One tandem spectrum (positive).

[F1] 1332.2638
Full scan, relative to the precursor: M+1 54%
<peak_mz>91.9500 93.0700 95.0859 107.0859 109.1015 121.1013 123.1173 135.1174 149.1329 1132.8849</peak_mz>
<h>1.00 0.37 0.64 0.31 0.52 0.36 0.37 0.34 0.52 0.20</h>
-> Small ions: 149.1329 C11H17+, 123.1173 C9H15+, 109.1015 C8H13+, 95.0859 C7H11+, 93.0700 C7H9+. RT = 22.6 min CE 27.5.

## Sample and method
Acquired on: Thermo Q Exactive Orbitrap
Run type: pooled QC
Sample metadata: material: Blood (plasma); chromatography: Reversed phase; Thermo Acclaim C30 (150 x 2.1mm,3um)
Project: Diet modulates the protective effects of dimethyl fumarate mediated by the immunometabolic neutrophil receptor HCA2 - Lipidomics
